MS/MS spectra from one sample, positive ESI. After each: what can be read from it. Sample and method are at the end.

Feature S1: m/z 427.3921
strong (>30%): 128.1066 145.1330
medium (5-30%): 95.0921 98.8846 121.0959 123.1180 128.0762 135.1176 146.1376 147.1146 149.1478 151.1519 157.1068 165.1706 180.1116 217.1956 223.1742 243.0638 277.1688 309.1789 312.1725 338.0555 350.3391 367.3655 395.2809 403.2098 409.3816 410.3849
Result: Best ion formula, uncertain: C25H51N2O3+. RT = 9.3 min

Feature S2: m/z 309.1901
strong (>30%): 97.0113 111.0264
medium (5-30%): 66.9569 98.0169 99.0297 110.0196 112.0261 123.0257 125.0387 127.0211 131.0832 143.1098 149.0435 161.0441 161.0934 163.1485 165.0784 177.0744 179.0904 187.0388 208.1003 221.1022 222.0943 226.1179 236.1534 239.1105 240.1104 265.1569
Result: Best ion formula, uncertain: C18H29O2S+. (p = 0.79). RT = 9.3 min.
Annotated peaks: 97.0113 C5H5S+; 111.0264 C6H7S+; 127.0211 C6H7OS+; 149.0435 C9H9S+; 163.1485 C12H19+; 177.0744 C11H13S+; 179.0904 C11H15S+; 239.1105 C13H19O2S+ (loss of C5H10)

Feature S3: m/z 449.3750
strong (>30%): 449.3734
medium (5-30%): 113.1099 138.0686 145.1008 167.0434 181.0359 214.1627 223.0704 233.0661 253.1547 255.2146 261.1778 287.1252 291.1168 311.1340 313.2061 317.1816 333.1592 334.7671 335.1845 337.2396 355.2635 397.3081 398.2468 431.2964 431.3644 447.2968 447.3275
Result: Best ion formula, uncertain: C25H50N2NaO3+. Another ion of the same compound would help confirm this. RT = 9.3 min

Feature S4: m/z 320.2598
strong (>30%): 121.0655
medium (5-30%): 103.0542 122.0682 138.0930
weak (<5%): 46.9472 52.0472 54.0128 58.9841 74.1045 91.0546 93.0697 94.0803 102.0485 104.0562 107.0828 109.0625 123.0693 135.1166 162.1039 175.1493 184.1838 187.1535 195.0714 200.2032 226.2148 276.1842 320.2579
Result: Formula candidates: C20H34NO2+ (45% of fragment height). Top candidate: [M+H]+ of C20H33NO2. Under C20H34NO2+: assigned ions: 121.0655 C8H9O+, 103.0542 C8H7+. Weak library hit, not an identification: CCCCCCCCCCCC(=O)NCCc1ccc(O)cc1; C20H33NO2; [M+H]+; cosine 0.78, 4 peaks. RT = 9.6 min

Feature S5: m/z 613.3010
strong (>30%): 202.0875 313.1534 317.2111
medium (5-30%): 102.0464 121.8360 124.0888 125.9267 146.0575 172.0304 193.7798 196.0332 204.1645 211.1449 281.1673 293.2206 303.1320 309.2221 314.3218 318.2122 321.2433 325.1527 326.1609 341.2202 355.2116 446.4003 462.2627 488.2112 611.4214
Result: Best ion formula, uncertain: C33H42N4NaO6+. A better scan would help confirm this. (p = 0.72). RT = 9.7 min.
Annotated peaks: 196.0332 C5H7N3NaO4+; 202.0875 C12H12NO2+; 211.1449 C11H19N2O2+; 281.1673 C18H21N2O+; 309.2221 C22H29O+; 321.2433 C20H33O3+; 326.1609 C16H24NO6+; 488.2112 C29H30NO6+

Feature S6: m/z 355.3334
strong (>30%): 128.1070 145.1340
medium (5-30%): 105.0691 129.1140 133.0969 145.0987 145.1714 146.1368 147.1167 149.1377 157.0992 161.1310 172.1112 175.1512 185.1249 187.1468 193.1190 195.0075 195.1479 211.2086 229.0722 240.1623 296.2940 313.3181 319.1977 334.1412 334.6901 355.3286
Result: C21H43N2O2+; most likely C21H42N2O2 as [M+H]+. No structure assigned. (p = 0.78). RT = 9.8 min.
Structure candidates for C21H42N2O2 [M+H]+, most likely first: CCCCCCCCCCCCCC(=O)NCCCCCNC(C)=O (in silico): 0.20; other: 0.80
Annotated peaks: 128.1070 C7H14NO+; 133.0969 C5H13N2O2+; 145.0987 C6H13N2O2+; 145.1340 C7H17N2O+; 145.1714 C8H21N2+; 147.1167 C11H15+

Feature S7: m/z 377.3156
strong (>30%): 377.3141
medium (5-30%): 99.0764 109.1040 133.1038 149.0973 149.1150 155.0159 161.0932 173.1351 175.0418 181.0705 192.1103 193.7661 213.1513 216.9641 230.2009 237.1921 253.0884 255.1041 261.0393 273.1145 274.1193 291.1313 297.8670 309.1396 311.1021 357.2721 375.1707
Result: Best ion formula, uncertain: C21H42N2NaO2+. Another ion of the same compound would help confirm this. RT = 9.8 min

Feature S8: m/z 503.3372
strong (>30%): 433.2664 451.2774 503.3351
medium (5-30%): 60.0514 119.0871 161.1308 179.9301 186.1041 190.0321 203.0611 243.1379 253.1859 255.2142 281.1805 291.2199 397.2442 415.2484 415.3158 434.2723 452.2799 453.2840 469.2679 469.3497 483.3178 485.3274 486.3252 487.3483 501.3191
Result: Best ion formula, uncertain: C28H48NaO6+. RT = 10.0 min

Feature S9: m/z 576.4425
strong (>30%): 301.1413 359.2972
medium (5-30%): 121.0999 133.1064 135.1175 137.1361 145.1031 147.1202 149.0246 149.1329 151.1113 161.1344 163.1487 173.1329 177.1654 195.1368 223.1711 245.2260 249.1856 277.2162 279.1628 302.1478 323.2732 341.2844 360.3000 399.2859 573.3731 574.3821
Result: By mass alone: 173.1329 C13H17+, 163.1487 C12H19+, 149.1329 C11H17+, 135.1175 C10H15+. RT = 10.0 min

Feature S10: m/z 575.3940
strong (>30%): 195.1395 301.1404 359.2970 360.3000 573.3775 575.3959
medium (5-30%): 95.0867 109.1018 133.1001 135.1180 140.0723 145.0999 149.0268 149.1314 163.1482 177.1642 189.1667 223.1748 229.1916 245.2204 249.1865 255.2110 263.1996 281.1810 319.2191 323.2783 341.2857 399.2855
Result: By mass alone: 163.1482 C12H19+, 135.1180 C10H15+, 109.1018 C8H13+, 95.0867 C7H11+. RT = 10.0 min

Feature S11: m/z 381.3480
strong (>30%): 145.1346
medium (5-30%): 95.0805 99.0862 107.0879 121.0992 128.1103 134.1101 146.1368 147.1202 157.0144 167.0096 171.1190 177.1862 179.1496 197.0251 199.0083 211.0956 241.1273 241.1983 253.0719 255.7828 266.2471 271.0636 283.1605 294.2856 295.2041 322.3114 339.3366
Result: Precursor loses C2H2O to 339.3366. By mass alone: 145.1346 C7H17N2O+. RT = 10.2 min

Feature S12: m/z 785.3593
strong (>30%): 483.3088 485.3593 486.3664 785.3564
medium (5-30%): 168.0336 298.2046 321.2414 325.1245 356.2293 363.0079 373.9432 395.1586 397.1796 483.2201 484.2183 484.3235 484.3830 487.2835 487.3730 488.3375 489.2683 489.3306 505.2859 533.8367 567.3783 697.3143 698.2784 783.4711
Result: Unknown. RT = 10.6 min

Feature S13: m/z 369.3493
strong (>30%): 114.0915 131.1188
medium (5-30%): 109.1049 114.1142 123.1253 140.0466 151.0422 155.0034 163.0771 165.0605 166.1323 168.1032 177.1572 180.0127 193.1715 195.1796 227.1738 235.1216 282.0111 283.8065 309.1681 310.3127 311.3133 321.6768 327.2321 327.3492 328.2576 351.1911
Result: Best ion formula, uncertain: C22H45N2O2+. RT = 10.7 min

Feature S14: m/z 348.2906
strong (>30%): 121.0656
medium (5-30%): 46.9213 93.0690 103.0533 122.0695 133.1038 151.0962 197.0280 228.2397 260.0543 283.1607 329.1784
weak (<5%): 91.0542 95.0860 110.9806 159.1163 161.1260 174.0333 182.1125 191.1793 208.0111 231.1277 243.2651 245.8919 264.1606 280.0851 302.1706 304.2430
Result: Best ion formula, uncertain: C22H38NO2+. (p = 0.89). RT = 10.8 min.
Annotated peaks: 91.0542 C7H7+; 95.0860 C7H11+; 121.0656 C8H9O+; 191.1793 C14H23+

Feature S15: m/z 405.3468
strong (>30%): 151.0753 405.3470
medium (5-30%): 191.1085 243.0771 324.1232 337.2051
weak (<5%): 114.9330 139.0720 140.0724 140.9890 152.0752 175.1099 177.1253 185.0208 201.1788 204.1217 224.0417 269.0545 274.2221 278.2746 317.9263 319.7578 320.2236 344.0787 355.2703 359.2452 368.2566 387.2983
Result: Best ion formula, uncertain: C23H46N2NaO2+. Another ion of the same compound would help confirm this. RT = 11.0 min

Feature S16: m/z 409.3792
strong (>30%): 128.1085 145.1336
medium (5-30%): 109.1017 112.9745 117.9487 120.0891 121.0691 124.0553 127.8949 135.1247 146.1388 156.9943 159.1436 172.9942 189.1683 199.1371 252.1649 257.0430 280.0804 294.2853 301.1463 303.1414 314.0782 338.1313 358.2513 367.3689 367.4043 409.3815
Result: Precursor loses C2H2O to 367.3689. By mass alone: 109.1017 C8H13+. RT = 11.3 min

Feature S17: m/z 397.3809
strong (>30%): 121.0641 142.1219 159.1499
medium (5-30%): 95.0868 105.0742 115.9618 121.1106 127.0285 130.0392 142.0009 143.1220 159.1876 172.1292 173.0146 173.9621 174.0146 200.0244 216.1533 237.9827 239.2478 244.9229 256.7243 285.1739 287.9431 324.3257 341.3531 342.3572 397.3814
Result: Best ion formula, uncertain: C24H49N2O2+. RT = 11.4 min

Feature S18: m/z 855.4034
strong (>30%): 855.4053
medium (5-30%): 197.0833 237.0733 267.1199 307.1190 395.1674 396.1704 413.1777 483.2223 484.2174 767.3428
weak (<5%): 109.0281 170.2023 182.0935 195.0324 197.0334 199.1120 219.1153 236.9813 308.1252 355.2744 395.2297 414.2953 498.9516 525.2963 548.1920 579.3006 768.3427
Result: Best ion formula, uncertain: C40H64NaO18+. (p = 0.87). RT = 12.0 min.
Annotated peaks: 109.0281 C6H5O2+; 182.0935 C10H14O3+•; 199.1120 C14H15O+; 237.0733 C10H14NaO5+; 267.1199 C12H20NaO5+; 307.1190 C16H19O6+; 395.2297 C18H35O9+; 855.4053 C40H64NaO18+ (precursor)

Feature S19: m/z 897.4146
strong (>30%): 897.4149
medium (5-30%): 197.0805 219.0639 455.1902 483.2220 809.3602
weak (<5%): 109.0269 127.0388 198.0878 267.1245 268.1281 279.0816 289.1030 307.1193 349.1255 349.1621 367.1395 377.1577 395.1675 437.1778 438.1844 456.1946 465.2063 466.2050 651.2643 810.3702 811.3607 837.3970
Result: C42H66NaO19+; most likely C42H66O19 as [M+Na]+. No structure assigned. (p = 0.86). RT = 12.7 min.
Structure candidates for C42H66O19 [M+Na]+, most likely first: CC(=O)OC1C(OC(=O)C(C)C)C(COC(=O)C(C)C)OC1(COC(=O)C(C)C)OC1OC(COC(=O)C(C)C)C(OC(=O)C(C)C)C(OC(=O)C(C)C)C1OC(=O)C(C)C: 0.10; CC(=O)OCC1OC(OC2OC(COC(=O)C(C)C)C(OC(=O)C(C)C)C(OC(=O)C(C)C)C2OC(=O)C(C)C)C(OC(=O)C(C)C)C(OC(=O)C(C)C)C1OC(=O)C(C)C: 0.09; CC(=O)OC1C(COC(=O)C(C)C)OC(OC2OC(COC(=O)C(C)C)C(OC(=O)C(C)C)C(OC(=O)C(C)C)C2OC(=O)C(C)C)C(OC(=O)C(C)C)C1OC(=O)C(C)C: 0.08; other: 0.73
Annotated peaks: 109.0269 C4H6NaO2+; 127.0388 C6H7O3+; 219.0639 C10H12NaO4+; 267.1245 C14H19O5+; 279.0816 C21H11O+; 289.1030 C23H13+; 307.1193 C16H19O6+; 349.1621 C17H26NaO6+; 377.1577 C18H26NaO7+; 438.1844 C29H26O4+•; 455.1902 C20H32NaO10+; 837.3970 C42H61O17+ (loss of H5NaO2); 897.4149 C42H66NaO19+ (precursor)

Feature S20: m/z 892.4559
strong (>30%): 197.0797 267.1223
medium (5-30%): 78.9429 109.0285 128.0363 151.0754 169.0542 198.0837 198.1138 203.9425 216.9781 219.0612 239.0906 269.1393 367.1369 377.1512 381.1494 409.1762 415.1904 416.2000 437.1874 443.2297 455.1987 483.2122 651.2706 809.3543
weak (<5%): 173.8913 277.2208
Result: C42H70NO19+; most likely C42H66O19 as [M+NH4]+. No structure assigned. RT = 12.7 min

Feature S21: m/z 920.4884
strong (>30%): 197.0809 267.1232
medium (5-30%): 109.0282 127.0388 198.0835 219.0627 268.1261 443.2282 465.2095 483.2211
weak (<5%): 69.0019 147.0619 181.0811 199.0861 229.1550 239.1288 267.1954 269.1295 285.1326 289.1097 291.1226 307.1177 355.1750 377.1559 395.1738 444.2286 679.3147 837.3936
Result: Tentatively CC(C)C(=O)OCC1OC(OC2C(COC(=O)C(C)C)OC(OC(=O)C(C)C)C(OC(=O)C(C)C)C2OC(=O)C(C)C)C(OC(=O)C(C)C)C(OC(=O)C(C)C)C1OC(=O)C(C)C or a related isomer (C44H70O19, [M+NH4]+). (p = 0.51). RT = 13.2 min.
Structure candidates for C44H70O19 [M+NH4]+, most likely first: CC(C)C(=O)OCC1OC(OC2(COC(=O)C(C)C)OC(COC(=O)C(C)C)C(OC(=O)C(C)C)C2OC(=O)C(C)C)C(OC(=O)C(C)C)C(OC(=O)C(C)C)C1OC(=O)C(C)C: 0.15; CC(C)C(=O)OCC1OC(OC2C(COC(=O)C(C)C)OC(OC(=O)C(C)C)C(OC(=O)C(C)C)C2OC(=O)C(C)C)C(OC(=O)C(C)C)C(OC(=O)C(C)C)C1OC(=O)C(C)C: 0.08; CCCC(=O)OCC1OC(OC2C(COC(=O)CCC)OC(COC(=O)CCC)(OC(=O)CCC)C2OC(=O)CCC)C(OC(=O)CCC)C(OC(=O)CCC)C1OC(=O)CCC: 0.08; CC(C)C(=O)OCC1OC(OC2OC(COC(=O)C(C)C)C(OC(=O)C(C)C)C(OC(=O)C(C)C)C2OC(=O)C(C)C)C(OC(=O)C(C)C)C(OC(=O)C(C)C)C1OC(=O)C(C)C: 0.07; CCCC(=O)OCC1OC(OC2(COC(=O)CCC)OC(COC(=O)CCC)C(OC(=O)CCC)C2OC(=O)CCC)C(OC(=O)CCC)C(OC(=O)CCC)C1OC(=O)CCC: 0.06; other: 0.56
Annotated peaks: 109.0282 C6H5O2+; 127.0388 C6H7O3+; 197.0809 C10H13O4+; 267.1232 C14H19O5+; 443.2282 C22H35O9+; 465.2095 C31H29O4+

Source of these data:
Organisms in the study include: Homo sapiens, Rattus norvegicus
Mass spectrometer: maXis
Preparation in this study: Stool extracts, C18 reversed-phase UHPLC, Bruker maXis Impact QTOF, positive polarity LC-MS/MS.
Material: stool
Method: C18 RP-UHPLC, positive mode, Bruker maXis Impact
Dataset: Global Stool Dataset - C18-LC-MS/MS Positive polarity
